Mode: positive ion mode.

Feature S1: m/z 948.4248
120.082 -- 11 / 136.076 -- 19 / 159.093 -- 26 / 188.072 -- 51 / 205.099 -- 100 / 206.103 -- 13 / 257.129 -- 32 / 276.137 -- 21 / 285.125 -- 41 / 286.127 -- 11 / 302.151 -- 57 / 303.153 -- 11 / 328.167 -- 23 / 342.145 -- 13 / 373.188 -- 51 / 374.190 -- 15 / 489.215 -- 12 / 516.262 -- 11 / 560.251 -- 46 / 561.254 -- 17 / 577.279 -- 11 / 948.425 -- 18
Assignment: Ion formula probably C49H58N9O11+. tR 292 s.
Peak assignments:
948.425 C49H58N9O11+ precursor
205.099 C11H13N2O2+
188.072 C11H10NO2+
159.093 C10H11N2+
136.076 C8H10NO+
120.082 C8H10N+

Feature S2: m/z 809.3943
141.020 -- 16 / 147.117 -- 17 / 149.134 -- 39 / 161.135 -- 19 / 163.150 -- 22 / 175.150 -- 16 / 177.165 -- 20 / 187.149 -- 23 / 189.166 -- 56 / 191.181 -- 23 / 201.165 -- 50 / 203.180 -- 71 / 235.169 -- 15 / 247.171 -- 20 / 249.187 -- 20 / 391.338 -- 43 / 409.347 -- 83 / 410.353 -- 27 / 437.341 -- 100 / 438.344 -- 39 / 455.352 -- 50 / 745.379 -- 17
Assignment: Ion formula probably C41H61O16+. tR 302 s.
Possible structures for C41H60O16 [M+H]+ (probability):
CC1(C)CCC2(C(=O)O)CCC3(C)C(=CCC4C5(C)CCC(OC6OC(C(=O)O)C7OC(O)(C(=O)O)C(OCC(=O)O)OC7C6O)C(C)(CO)C5CCC43C)C2C1 (in silico) (13%)
something else (87%)
Peak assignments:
745.379 C40H57O13+ (loss of CH2O2 + H2O)
455.352 C30H47O3+
437.341 C30H45O2+
409.347 C29H45O+
391.338 C29H43+
249.187 C16H25O2+
247.171 C16H23O2+
235.169 C15H23O2+
203.180 C15H23+
201.165 C15H21+
191.181 C14H23+
189.166 C14H21+
187.149 C14H19+
177.165 C13H21+
175.150 C13H19+
163.150 C12H19+
161.135 C12H17+
149.134 C11H17+
147.117 C11H15+
141.020 C6H5O4+

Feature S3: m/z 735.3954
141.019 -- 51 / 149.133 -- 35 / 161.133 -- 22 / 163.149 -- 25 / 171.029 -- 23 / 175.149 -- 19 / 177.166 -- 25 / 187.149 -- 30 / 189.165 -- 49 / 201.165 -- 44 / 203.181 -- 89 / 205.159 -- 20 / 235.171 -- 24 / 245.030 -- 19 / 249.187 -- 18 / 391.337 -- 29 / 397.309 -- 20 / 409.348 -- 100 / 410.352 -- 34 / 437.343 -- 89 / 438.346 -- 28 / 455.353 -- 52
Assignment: Likely formula C39H58O13 ([M+H]+, ion C39H59O13+). tR 305 s.
Peak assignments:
455.353 C30H47O3+
437.343 C30H45O2+
409.348 C29H45O+
397.309 C27H41O2+
391.337 C29H43+
249.187 C16H25O2+
245.030 C9H9O8+
235.171 C15H23O2+
205.159 C14H21O+
203.181 C15H23+
201.165 C15H21+
189.165 C14H21+
187.149 C14H19+
177.166 C13H21+
175.149 C13H19+
171.029 C7H7O5+
163.149 C12H19+
161.133 C12H17+
149.133 C11H17+
141.019 C6H5O4+

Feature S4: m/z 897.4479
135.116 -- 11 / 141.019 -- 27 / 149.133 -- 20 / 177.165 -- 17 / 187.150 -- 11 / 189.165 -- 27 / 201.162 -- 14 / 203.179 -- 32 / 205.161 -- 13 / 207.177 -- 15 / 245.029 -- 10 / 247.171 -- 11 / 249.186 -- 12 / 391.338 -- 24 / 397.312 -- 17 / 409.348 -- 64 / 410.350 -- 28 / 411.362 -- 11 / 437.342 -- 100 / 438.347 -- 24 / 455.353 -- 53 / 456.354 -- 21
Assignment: Ion formula probably C45H69O18+. tR 307 s.
Peak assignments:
455.353 C30H47O3+
437.342 C30H45O2+
411.362 C29H47O+
409.348 C29H45O+
397.312 C27H41O2+
391.338 C29H43+
249.186 C16H25O2+
247.171 C16H23O2+
245.029 C9H9O8+
207.177 C14H23O+
205.161 C14H21O+
203.179 C15H23+
189.165 C14H21+
187.150 C14H19+
177.165 C13H21+
149.133 C11H17+
141.019 C6H5O4+
135.116 C10H15+

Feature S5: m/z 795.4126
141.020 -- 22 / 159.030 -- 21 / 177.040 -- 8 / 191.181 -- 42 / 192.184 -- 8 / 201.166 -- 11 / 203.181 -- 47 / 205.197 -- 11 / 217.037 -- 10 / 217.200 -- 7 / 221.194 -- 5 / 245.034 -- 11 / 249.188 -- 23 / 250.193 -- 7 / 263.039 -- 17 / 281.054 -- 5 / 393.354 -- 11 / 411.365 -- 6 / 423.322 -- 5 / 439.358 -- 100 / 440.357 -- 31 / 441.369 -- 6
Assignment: [M+H]+ of C41H62O15; a weak lead is Betavulgaroside IV, CC1(C)CCC2(C(=O)O)CCC3(C)C(=CCC4C5(C)CCC(OC6OC(C(=O)O)C(O)C(OC(OCC(=O)O)C(O)C(=O)O)C6O)C(C)(C)C5CCC43C)C2C1 or something close to it. tR 318 s.
Possible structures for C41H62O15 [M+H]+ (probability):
Betavulgaroside IV, CC1(C)CCC2(C(=O)O)CCC3(C)C(=CCC4C5(C)CCC(OC6OC(C(=O)O)C(O)C(OC(OCC(=O)O)C(O)C(=O)O)C6O)C(C)(C)C5CCC43C)C2C1 (44%)
something else (56%)
Peak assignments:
439.358 C30H47O2+
411.365 C29H47O+
393.354 C29H45+
281.054 C9H13O10+
249.188 C16H25O2+
245.034 C9H9O8+
221.194 C15H25O+
217.037 C8H9O7+
205.197 C15H25+
203.181 C15H23+
201.166 C15H21+
191.181 C14H23+
177.040 C6H9O6+
159.030 C6H7O5+
141.020 C6H5O4+

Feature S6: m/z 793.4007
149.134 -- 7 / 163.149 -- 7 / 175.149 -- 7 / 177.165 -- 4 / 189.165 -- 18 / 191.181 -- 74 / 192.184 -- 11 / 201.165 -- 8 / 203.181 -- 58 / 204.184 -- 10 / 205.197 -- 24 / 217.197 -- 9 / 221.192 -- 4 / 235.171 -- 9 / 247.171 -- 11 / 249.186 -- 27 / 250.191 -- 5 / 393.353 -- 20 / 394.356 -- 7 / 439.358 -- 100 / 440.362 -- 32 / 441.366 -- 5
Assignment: Ion formula probably C41H61O15+. tR 323 s.
Possible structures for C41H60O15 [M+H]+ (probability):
Betavulgaroside II, CC1(C)CCC2(C(=O)O)CCC3(C)C(=CCC4C5(C)CCC(OC6OC(C(=O)O)C7OC(O)(C(=O)O)C(OCC(=O)O)OC7C6O)C(C)(C)C5CCC43C)C2C1 (41%)
something else (59%)
Peak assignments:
439.358 C30H47O2+
393.353 C29H45+
249.186 C16H25O2+
247.171 C16H23O2+
235.171 C15H23O2+
221.192 C15H25O+
217.197 C16H25+
205.197 C15H25+
203.181 C15H23+
201.165 C15H21+
191.181 C14H23+
189.165 C14H21+
177.165 C13H21+
175.149 C13H19+
163.149 C12H19+
149.134 C11H17+

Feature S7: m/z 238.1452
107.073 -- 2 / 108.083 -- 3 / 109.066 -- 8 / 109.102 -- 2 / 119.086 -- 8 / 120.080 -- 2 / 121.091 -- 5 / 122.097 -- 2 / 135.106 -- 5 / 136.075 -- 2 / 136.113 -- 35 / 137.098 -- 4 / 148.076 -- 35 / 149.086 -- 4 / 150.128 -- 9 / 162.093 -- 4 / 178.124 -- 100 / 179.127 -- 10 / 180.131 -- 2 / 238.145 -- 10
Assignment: Likely formula C13H19NO3 ([M+H]+, ion C13H20NO3+). tR 326 s.
Peak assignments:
238.145 C13H20NO3+ precursor
178.124 C11H16NO+ (loss of C2H4O2)
162.093 C10H12NO+ (loss of C3H8O2)
150.128 C10H16N+ (loss of C3H4O3)
148.076 C9H10NO+ (loss of C4H10O2)
136.113 C9H14N+
119.086 C9H11+
109.066 C7H9O+

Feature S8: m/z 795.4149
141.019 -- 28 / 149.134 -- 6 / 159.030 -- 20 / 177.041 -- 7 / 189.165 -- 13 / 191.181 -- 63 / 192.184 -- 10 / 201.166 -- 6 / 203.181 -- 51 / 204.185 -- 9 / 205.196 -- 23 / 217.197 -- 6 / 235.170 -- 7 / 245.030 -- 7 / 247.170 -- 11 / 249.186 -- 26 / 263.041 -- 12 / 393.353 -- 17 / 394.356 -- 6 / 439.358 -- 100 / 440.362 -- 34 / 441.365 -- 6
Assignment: [M+H]+ of C41H62O15; a weak lead is Betavulgaroside IV, CC1(C)CCC2(C(=O)O)CCC3(C)C(=CCC4C5(C)CCC(OC6OC(C(=O)O)C(O)C(OC(OCC(=O)O)C(O)C(=O)O)C6O)C(C)(C)C5CCC43C)C2C1 or something close to it. tR 328 s.
Possible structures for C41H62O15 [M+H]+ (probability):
Betavulgaroside IV, CC1(C)CCC2(C(=O)O)CCC3(C)C(=CCC4C5(C)CCC(OC6OC(C(=O)O)C(O)C(OC(OCC(=O)O)C(O)C(=O)O)C6O)C(C)(C)C5CCC43C)C2C1 (44%)
something else (56%)
Peak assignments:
439.358 C30H47O2+
393.353 C29H45+
263.041 C9H11O9+
249.186 C16H25O2+
247.170 C16H23O2+
245.030 C9H9O8+
235.170 C15H23O2+
217.197 C16H25+
205.196 C15H25+
203.181 C15H23+
201.166 C15H21+
191.181 C14H23+
189.165 C14H21+
177.041 C6H9O6+
159.030 C6H7O5+
149.134 C11H17+
141.019 C6H5O4+

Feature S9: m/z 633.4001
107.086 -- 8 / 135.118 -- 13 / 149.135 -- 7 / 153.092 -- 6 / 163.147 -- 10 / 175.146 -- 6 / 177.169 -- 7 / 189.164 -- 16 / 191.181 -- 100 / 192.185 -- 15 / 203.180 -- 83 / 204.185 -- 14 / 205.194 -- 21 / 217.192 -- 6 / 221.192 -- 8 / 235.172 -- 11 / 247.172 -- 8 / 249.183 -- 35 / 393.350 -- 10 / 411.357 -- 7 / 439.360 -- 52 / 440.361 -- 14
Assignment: Likely Calenduloside E, CC1(C)CCC2(C(=O)O)CCC3(C)C(=CCC4C5(C)CCC(OC6OC(C(=O)O)C(O)C(O)C6O)C(C)(C)C5CCC43C)C2C1 or a close isomer (C36H56O9, [M+H]+). tR 331 s.
Possible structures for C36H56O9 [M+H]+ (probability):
Calenduloside E, CC1(C)CCC2(C(=O)O)CCC3(C)C(=CCC4C5(C)CCC(OC6OC(C(=O)O)C(O)C(O)C6O)C(C)(C)C5CCC43C)C2C1 (79%)
CC1CCC2(C(=O)O)CCC3(C)C(=CCC4C5(C)CCC(OC(=O)C(O)C(O)C(O)C(O)C=O)C(C)(C)C5CCC43C)C2C1C (4%)
something else (17%)
Peak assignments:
439.360 C30H47O2+
393.350 C29H45+
247.172 C16H23O2+
235.172 C15H23O2+
221.192 C15H25O+
203.180 C15H23+
191.181 C14H23+
189.164 C14H21+
153.092 C9H13O2+
149.135 C11H17+
135.118 C10H15+
107.086 C8H11+

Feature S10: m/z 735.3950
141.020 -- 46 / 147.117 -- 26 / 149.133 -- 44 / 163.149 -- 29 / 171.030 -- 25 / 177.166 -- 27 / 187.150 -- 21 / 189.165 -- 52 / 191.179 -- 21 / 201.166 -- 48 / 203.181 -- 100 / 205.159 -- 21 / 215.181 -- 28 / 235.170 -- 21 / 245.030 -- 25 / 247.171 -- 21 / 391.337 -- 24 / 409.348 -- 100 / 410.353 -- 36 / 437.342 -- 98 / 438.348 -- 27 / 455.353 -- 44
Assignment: Likely formula C39H58O13 ([M+H]+, ion C39H59O13+). tR 359 s.
Peak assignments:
455.353 C30H47O3+
437.342 C30H45O2+
409.348 C29H45O+
391.337 C29H43+
247.171 C16H23O2+
245.030 C9H9O8+
235.170 C15H23O2+
215.181 C16H23+
205.159 C14H21O+
203.181 C15H23+
201.166 C15H21+
191.179 C14H23+
189.165 C14H21+
187.150 C14H19+
177.166 C13H21+
171.030 C7H7O5+
163.149 C12H19+
149.133 C11H17+
147.117 C11H15+
141.020 C6H5O4+

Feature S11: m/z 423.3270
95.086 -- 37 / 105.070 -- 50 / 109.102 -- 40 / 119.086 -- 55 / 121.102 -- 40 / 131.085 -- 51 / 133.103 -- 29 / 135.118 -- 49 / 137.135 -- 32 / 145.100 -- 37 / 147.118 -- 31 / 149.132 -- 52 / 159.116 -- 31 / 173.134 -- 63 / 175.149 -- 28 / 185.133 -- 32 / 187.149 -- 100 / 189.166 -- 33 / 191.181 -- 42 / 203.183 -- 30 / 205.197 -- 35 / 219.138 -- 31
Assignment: Ion formula C29H43O2+; adduct and structure open. This scan alone may not settle the call. tR 370 s.
Peak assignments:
219.138 C14H19O2+
205.197 C15H25+
203.183 C15H23+
191.181 C14H23+
189.166 C14H21+
187.149 C14H19+
185.133 C14H17+
175.149 C13H19+
173.134 C13H17+
159.116 C12H15+
149.132 C11H17+
147.118 C11H15+
137.135 C10H17+
135.118 C10H15+
133.103 C10H13+
131.085 C10H11+
121.102 C9H13+
119.086 C9H11+
109.102 C8H13+
105.070 C8H9+
95.086 C7H11+

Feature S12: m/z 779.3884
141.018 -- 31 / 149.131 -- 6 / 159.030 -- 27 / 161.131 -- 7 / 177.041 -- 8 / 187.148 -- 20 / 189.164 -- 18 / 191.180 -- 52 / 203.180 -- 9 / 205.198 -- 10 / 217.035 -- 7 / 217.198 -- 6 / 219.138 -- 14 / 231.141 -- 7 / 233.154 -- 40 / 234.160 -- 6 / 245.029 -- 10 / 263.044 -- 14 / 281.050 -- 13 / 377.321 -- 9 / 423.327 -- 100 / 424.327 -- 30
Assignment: Ion formula probably C40H59O15+. tR 371 s.
Peak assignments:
423.327 C29H43O2+
377.321 C28H41+
263.044 C9H11O9+
245.029 C9H9O8+
233.154 C15H21O2+
231.141 C15H19O2+
219.138 C14H19O2+
217.198 C16H25+
217.035 C8H9O7+
205.198 C15H25+
203.180 C15H23+
191.180 C14H23+
189.164 C14H21+
187.148 C14H19+
177.041 C6H9O6+
159.030 C6H7O5+
141.018 C6H5O4+

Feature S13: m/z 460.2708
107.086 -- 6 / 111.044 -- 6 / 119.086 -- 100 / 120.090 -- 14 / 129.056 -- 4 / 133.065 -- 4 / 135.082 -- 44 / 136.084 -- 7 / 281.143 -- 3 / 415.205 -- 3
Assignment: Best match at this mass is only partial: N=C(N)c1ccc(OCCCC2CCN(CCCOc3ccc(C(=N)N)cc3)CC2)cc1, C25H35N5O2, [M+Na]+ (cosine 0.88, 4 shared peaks). tR 379 s.

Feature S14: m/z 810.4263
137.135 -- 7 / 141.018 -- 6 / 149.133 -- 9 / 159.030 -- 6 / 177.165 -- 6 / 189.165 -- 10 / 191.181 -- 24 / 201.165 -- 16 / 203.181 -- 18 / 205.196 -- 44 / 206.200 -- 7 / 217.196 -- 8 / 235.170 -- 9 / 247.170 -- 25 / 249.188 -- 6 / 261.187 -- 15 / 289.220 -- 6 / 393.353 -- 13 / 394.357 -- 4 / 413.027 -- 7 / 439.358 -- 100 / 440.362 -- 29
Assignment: Ion formula probably C41H64NO15+. tR 389 s.
Possible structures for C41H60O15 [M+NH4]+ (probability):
Betavulgaroside II, CC1(C)CCC2(C(=O)O)CCC3(C)C(=CCC4C5(C)CCC(OC6OC(C(=O)O)C7OC(O)(C(=O)O)C(OCC(=O)O)OC7C6O)C(C)(C)C5CCC43C)C2C1 (19%)
CC1(C)CCC2(C(=O)OC3OC(C(=O)O)C(O)C(O)C3O)CCC3(C)C(=CCC4C5(C)CCC(OC6OC(C(=O)O)C(=O)OC6O)C(C)(C)C5CCC43C)C2C1 (in silico) (3%)
something else (78%)
Peak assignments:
439.358 C30H47O2+
393.353 C29H45+
289.220 C19H29O2+
261.187 C17H25O2+
249.188 C16H25O2+
247.170 C16H23O2+
235.170 C15H23O2+
217.196 C16H25+
205.196 C15H25+
203.181 C15H23+
201.165 C15H21+
191.181 C14H23+
189.165 C14H21+
177.165 C13H21+
159.030 C6H7O5+
149.133 C11H17+
141.018 C6H5O4+
137.135 C10H17+

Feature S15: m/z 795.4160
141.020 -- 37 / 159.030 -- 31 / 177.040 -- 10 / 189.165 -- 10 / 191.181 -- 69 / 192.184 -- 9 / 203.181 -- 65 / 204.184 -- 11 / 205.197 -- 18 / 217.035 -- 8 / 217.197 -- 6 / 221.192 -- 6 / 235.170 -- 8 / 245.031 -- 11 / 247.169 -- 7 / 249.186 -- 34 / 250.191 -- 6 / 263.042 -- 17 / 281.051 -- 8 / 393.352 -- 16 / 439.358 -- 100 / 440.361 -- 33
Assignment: [M+H]+ of C41H62O15; a weak lead is Betavulgaroside IV, CC1(C)CCC2(C(=O)O)CCC3(C)C(=CCC4C5(C)CCC(OC6OC(C(=O)O)C(O)C(OC(OCC(=O)O)C(O)C(=O)O)C6O)C(C)(C)C5CCC43C)C2C1 or something close to it. tR 390 s.
Possible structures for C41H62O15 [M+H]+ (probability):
Betavulgaroside IV, CC1(C)CCC2(C(=O)O)CCC3(C)C(=CCC4C5(C)CCC(OC6OC(C(=O)O)C(O)C(OC(OCC(=O)O)C(O)C(=O)O)C6O)C(C)(C)C5CCC43C)C2C1 (40%)
something else (60%)
Peak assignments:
439.358 C30H47O2+
393.352 C29H45+
281.051 C9H13O10+
263.042 C9H11O9+
249.186 C16H25O2+
247.169 C16H23O2+
245.031 C9H9O8+
235.170 C15H23O2+
221.192 C15H25O+
217.197 C16H25+
217.035 C8H9O7+
205.197 C15H25+
203.181 C15H23+
191.181 C14H23+
189.165 C14H21+
177.040 C6H9O6+
159.030 C6H7O5+
141.020 C6H5O4+

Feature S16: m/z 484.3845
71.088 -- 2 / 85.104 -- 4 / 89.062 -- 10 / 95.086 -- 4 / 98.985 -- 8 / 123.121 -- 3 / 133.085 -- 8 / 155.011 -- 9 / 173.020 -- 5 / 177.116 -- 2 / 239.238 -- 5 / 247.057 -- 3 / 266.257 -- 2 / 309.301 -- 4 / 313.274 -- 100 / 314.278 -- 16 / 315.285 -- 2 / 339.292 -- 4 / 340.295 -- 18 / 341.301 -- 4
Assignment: Likely formula C24H50O8 ([M+NH4]+, ion C24H54NO8+). Some main peaks are unassigned, so the spectrum may be mixed. tR 427 s.

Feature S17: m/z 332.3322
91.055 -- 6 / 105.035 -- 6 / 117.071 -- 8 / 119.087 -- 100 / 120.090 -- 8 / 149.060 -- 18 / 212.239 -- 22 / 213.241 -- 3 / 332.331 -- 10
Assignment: Likely dodecyl-[(4-ethylphenyl)methyl]-dimethylazanium, CCCCCCCCCCCC[N+](C)(C)Cc1ccc(CC)cc1 or a close isomer (C23H42N, [M]+). tR 441 s.
Possible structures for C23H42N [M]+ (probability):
dodecyl-[(4-ethylphenyl)methyl]-dimethylazanium, CCCCCCCCCCCC[N+](C)(C)Cc1ccc(CC)cc1 (71%)
something else (29%)
Peak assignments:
332.331 C23H42N+ precursor
212.239 C14H30N+
119.087 C9H11+
117.071 C9H9+
91.055 C7H7+

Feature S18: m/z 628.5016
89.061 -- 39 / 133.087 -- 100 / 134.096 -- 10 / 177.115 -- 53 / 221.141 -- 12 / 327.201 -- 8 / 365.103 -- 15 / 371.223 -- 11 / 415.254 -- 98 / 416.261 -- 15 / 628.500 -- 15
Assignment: Likely formula C32H66O10 ([M+NH4]+, ion C32H70NO10+). Likely class: Organooxygen compounds. tR 507 s.
Possible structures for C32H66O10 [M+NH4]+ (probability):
CCCCCCCCCCCCCCOCCOCCOCCOCCOCCOCCOCCOCCOCCO (28%)
CCCCCCCCCCCCC(C)OCCOCCOCCOCCOCCOCCOCCOCCOCCO (in silico) (4%)
something else (68%)
Peak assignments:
628.500 C32H70NO10+ precursor
415.254 C18H39O10+
221.141 C10H21O5+
177.115 C8H17O4+
133.087 C6H13O3+
89.061 C4H9O2+

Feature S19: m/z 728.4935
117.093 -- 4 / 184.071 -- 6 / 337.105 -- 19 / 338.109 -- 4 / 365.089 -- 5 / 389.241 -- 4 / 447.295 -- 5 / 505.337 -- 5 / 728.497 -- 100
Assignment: Ion formula probably C39H71NO9P+. This scan alone may not settle the call. tR 585 s.

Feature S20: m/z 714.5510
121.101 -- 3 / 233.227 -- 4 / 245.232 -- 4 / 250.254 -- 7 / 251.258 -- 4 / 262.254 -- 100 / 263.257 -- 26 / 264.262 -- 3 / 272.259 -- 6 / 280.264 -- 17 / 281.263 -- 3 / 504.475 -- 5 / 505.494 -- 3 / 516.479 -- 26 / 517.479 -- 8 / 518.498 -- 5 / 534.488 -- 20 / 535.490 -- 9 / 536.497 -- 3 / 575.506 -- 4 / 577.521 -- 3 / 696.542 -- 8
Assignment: Tentatively the lipid HexCer 34:2;O3 (C40H75NO9, [M+H]+). tR 596 s.
Peak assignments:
696.542 C40H74NO8+ (loss of H2O)
534.488 C34H64NO3+
518.498 C34H64NO2+
516.479 C34H62NO2+
280.264 C18H34NO+
272.259 C16H34NO2+
262.254 C18H32N+
250.254 C17H32N+
233.227 C17H29+

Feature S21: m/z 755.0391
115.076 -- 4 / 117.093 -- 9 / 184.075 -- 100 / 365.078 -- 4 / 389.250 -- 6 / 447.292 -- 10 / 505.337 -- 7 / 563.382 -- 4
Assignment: Formula candidates: C32H19O22+, score 0.12. tR 597 s.

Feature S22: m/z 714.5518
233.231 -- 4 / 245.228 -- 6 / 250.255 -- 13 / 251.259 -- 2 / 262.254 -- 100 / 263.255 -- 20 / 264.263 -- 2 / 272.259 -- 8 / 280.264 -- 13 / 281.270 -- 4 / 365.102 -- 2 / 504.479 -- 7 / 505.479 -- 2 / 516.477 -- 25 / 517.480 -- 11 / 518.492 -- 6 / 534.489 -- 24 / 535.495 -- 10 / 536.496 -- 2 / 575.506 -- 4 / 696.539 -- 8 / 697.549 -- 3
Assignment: Tentatively the lipid HexCer 34:2;O3 (C40H75NO9, [M+H]+). tR 598 s.
Peak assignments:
696.539 C40H74NO8+ (loss of H2O)
575.506 C37H67O4+
534.489 C34H64NO3+
518.492 C34H64NO2+
516.477 C34H62NO2+
504.479 C33H62NO2+
280.264 C18H34NO+
272.259 C16H34NO2+
262.254 C18H32N+
250.255 C17H32N+
245.228 C18H29+

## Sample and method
Source given for the study: food metagenome
Mass spectrometer: maXis
Method: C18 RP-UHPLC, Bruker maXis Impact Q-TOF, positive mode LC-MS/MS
Extract: ethanol
Material: food and beverage
Title: Global Foodomics dataset 3500
Tags: food
